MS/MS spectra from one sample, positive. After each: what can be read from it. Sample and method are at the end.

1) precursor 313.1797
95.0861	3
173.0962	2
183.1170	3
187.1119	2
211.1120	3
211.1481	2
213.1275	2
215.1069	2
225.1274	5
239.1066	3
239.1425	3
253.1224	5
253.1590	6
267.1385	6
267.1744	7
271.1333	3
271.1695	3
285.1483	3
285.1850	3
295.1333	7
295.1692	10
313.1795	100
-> The ion is C20H25O3+. Estimated probability 1.00. Elutes at 640 s.
Peak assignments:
- 95.0861 C7H11+
- 173.0962 C12H13O+
- 183.1170 C14H15+
- 187.1119 C13H15O+
- 211.1120 C15H15O+
- 211.1481 C16H19+
- 213.1275 C15H17O+
- 215.1069 C14H15O2+ (C6H10O lost)
- 225.1274 C16H17O+ (C4H8O2 lost)
- 253.1590 C18H21O+ (C2H4O2 lost)
- 267.1385 C18H19O2+ (C2H6O lost)
- 271.1333 C17H19O3+ (C3H6 lost)
- 271.1695 C18H23O2+ (C2H2O lost)
- 285.1850 C19H25O2+ (CO lost)
- 313.1795 C20H25O3+ (precursor)

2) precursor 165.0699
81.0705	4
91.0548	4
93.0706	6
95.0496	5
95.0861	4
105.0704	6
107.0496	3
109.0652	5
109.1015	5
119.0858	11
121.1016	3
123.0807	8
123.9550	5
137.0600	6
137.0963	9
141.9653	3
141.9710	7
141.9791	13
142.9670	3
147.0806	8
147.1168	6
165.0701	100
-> Best ion formula, uncertain: C13H9+. Elutes at 638 s.

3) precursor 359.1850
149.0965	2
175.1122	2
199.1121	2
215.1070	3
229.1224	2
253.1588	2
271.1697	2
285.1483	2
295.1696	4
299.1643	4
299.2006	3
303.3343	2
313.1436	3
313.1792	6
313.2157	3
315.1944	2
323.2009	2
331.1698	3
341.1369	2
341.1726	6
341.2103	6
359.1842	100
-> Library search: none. Formula: undetermined. Neutral losses: C2H6O to 313.1436, C2H4O2 to 299.1643, CH2O2 + H2O to 295.1696. Small ions: 149.0965 C10H13O+. Elutes at 637 s.

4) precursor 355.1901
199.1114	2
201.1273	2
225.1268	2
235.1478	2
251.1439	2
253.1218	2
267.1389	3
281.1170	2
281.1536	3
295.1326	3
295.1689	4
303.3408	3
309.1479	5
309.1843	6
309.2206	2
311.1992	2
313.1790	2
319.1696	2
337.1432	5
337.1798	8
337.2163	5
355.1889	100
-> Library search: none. Formula: undetermined. Neutral losses: H2O to 337.1798, 2 H2O to 319.1696. Elutes at 639 s.

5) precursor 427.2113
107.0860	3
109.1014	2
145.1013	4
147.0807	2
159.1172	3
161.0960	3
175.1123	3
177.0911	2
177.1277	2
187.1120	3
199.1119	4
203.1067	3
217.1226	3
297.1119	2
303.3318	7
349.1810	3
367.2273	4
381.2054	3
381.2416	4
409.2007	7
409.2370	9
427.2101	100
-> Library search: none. Formula: undetermined. Small ions: 159.1172 C12H15+, 145.1013 C11H13+, 109.1014 C8H13+, 107.0860 C8H11+. Elutes at 650 s.

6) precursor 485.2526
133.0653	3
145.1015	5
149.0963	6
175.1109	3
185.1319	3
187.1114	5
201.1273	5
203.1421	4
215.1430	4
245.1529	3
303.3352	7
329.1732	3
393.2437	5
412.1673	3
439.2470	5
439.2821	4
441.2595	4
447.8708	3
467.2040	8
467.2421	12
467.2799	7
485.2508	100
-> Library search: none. Formula: undetermined. Small ions: 145.1015 C11H13+. Elutes at 643 s.

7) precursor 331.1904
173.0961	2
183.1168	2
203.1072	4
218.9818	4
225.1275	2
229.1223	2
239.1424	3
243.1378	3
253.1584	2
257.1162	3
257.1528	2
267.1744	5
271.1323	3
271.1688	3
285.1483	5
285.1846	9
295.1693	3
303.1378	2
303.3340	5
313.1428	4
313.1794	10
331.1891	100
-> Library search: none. Formula: undetermined. Neutral losses: 2 H2O to 295.1693, CH2O2 + H2O to 267.1744. Elutes at 638 s.

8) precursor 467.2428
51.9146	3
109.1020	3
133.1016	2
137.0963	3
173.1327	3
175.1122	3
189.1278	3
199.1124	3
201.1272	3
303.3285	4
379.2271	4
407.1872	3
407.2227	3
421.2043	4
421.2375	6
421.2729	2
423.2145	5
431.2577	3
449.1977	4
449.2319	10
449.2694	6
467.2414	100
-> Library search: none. Formula: undetermined. Neutral losses: C2H4O2 to 407.2227. Small ions: 173.1327 C13H17+, 133.1016 C10H13+, 109.1020 C8H13+. Elutes at 650 s.

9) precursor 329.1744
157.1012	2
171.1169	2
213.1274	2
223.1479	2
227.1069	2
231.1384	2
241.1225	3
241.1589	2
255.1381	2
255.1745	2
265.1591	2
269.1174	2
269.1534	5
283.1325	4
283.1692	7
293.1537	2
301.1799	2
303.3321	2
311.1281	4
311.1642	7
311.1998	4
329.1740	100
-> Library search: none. Formula: undetermined. Neutral losses: H2O to 311.1642, CH2O2 to 283.1692, C2H4O2 to 269.1534, CH2O2 + H2O to 265.1591. Small ions: 171.1169 C13H15+, 157.1012 C12H13+. Elutes at 640 s.

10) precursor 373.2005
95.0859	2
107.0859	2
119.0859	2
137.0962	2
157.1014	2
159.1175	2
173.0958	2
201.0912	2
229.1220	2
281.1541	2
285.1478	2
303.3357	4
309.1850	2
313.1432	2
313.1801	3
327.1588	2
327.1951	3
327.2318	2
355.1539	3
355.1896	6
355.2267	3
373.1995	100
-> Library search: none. Formula: undetermined. Neutral losses: C2H4O2 to 313.1801, CH2O2 + H2O to 309.1850. Small ions: 159.1175 C12H15+, 157.1014 C12H13+, 119.0859 C9H11+, 107.0859 C8H11+, 95.0859 C7H11+. Elutes at 638 s.

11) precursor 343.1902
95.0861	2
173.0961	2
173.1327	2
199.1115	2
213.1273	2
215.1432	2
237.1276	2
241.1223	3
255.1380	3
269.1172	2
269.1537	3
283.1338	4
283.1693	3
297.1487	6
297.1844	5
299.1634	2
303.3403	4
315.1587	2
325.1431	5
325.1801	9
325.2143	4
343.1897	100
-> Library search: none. Formula: undetermined. Neutral losses: H2O to 325.1801, C2H6O to 297.1487, C2H4O2 to 283.1693. Small ions: 173.1327 C13H17+, 95.0861 C7H11+. Elutes at 640 s.

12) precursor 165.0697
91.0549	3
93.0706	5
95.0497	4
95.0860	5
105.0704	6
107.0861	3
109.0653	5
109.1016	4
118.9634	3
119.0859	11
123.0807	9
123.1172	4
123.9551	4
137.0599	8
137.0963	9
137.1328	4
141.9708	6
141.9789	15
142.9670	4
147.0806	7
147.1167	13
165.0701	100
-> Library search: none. Formula: undetermined. Small ions: 91.0549 C7H7+. Elutes at 645 s.

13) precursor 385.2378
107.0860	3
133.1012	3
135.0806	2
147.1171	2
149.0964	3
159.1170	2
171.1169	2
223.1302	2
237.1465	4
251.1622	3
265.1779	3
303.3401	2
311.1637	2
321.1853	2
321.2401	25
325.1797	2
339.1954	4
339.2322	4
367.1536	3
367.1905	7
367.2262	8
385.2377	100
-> Best ion formula, uncertain: C24H33O4+. Elutes at 647 s.

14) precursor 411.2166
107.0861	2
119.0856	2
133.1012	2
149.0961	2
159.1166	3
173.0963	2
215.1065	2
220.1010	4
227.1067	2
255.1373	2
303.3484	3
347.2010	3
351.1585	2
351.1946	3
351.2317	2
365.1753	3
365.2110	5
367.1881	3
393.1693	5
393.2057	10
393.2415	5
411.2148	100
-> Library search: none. Formula: undetermined. Neutral losses: C2H6O to 365.1753, CH2O2 + H2O to 347.2010. Small ions: 133.1012 C10H13+, 119.0856 C9H11+, 107.0861 C8H11+. Elutes at 650 s.

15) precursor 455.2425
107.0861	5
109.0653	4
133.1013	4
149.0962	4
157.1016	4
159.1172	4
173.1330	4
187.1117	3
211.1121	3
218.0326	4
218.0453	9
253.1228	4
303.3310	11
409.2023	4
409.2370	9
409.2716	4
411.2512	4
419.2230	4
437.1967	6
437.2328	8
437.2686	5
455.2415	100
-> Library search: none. Formula: undetermined. Neutral losses: H2O to 437.2328, 2 H2O to 419.2230, C2H6O to 409.2023. Small ions: 173.1330 C13H17+, 159.1172 C12H15+, 157.1016 C12H13+, 133.1013 C10H13+, 109.0653 C7H9O+, 107.0861 C8H11+. Elutes at 636 s.

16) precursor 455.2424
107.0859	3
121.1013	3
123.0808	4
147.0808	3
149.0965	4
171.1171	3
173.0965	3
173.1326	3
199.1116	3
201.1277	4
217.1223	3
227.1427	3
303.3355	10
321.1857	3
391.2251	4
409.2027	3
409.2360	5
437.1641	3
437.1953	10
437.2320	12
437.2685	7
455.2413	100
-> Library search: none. Formula: undetermined. Neutral losses: C2H6O to 409.2027. Small ions: 173.1326 C13H17+, 171.1171 C13H15+, 149.0965 C10H13O+, 123.0808 C8H11O+, 121.1013 C9H13+, 107.0859 C8H11+. Elutes at 642 s.

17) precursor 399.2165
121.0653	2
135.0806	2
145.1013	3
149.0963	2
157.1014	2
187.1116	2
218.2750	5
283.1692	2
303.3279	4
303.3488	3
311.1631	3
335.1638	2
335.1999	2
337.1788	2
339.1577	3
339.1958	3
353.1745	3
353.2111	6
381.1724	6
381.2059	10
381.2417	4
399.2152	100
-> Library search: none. Formula: undetermined. Neutral losses: C2H4O2 to 339.1958. Small ions: 157.1014 C12H13+, 145.1013 C11H13+, 121.0653 C8H9O+. Elutes at 638 s.

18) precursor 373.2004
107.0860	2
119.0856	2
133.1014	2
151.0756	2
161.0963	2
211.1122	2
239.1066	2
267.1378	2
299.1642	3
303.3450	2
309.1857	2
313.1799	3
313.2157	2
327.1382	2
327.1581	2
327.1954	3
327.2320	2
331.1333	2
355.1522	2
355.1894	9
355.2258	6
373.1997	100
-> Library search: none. Formula: undetermined. Neutral losses: CH2O2 to 327.1954, C2H4O2 to 313.1799, CH2O2 + H2O to 309.1857. Small ions: 133.1014 C10H13+, 119.0856 C9H11+, 107.0860 C8H11+. Elutes at 646 s.

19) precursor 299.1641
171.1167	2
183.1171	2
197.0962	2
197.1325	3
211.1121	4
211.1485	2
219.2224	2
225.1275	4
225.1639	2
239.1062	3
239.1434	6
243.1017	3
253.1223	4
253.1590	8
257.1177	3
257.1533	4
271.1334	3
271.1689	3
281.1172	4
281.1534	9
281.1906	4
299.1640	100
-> The ion is C19H23O3+. Estimated probability 0.98. Elutes at 651 s.
Peak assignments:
- 171.1167 C13H15+
- 183.1171 C14H15+
- 197.0962 C14H13O+
- 197.1325 C15H17+
- 211.1121 C15H15O+ (C4H8O2 lost)
- 211.1485 C16H19+ (C3H4O3 lost)
- 225.1275 C16H17O+ (C3H6O2 lost)
- 225.1639 C17H21+ (C2H2O3 lost)
- 239.1434 C17H19O+ (C2H4O2 lost)
- 243.1017 C15H15O3+ (C4H8 lost)
- 253.1590 C18H21O+ (CH2O2 lost)
- 257.1177 C16H17O3+ (C3H6 lost)
- 271.1334 C17H19O3+ (C2H4 lost)
- 299.1640 C19H23O3+ (precursor)

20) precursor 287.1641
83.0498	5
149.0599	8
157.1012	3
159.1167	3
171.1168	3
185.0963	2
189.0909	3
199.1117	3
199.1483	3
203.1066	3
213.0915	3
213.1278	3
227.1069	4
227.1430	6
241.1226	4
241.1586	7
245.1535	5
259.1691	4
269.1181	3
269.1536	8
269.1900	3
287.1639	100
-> The ion is C18H23O3+. This scan alone may not settle the call. Estimated probability 0.97. Elutes at 641 s.
Peak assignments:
- 83.0498 C5H7O+
- 149.0599 C9H9O2+
- 157.1012 C12H13+
- 159.1167 C12H15+
- 171.1168 C13H15+
- 185.0963 C13H13O+
- 189.0909 C12H13O2+ (C6H10O lost)
- 199.1117 C14H15O+ (C4H8O2 lost)
- 199.1483 C15H19+ (C3H4O3 lost)
- 203.1066 C13H15O2+ (C5H8O lost)
- 213.0915 C14H13O2+ (C4H10O lost)
- 213.1278 C15H17O+ (C3H6O2 lost)
- 227.1069 C15H15O2+ (C3H8O lost)
- 241.1226 C16H17O2+ (C2H6O lost)
- 287.1639 C18H23O3+ (precursor)

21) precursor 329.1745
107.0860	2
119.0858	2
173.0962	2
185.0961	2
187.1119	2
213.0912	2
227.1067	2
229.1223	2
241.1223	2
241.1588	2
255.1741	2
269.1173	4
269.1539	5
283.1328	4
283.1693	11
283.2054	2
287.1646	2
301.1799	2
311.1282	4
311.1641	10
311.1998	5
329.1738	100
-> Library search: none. Formula: undetermined. Neutral losses: H2O to 311.1641, CH2O2 to 283.1693, C2H6O to 283.1328, C2H4O2 to 269.1539. Small ions: 119.0858 C9H11+, 107.0860 C8H11+. Elutes at 646 s.

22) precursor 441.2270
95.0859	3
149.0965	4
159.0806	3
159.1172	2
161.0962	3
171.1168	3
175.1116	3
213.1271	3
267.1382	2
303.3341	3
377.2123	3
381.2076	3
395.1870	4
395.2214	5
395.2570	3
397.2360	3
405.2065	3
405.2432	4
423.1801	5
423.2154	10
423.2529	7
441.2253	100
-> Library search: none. Formula: undetermined. Neutral losses: 2 H2O to 405.2065, C2H6O to 395.1870, C2H4O2 to 381.2076, CH2O2 + H2O to 377.2123. Small ions: 159.1172 C12H15+, 149.0965 C10H13O+, 95.0859 C7H11+. Elutes at 639 s.

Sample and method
Acquired on: Orbitrap QExactive HF
Preparation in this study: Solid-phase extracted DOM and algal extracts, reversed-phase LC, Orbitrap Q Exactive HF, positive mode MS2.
Material: Suwannee River NOM reference standard
Run type: standard
Study: DOM Interlab-LCMS 2021 - lab15
Tags: DOM, Interlab Study
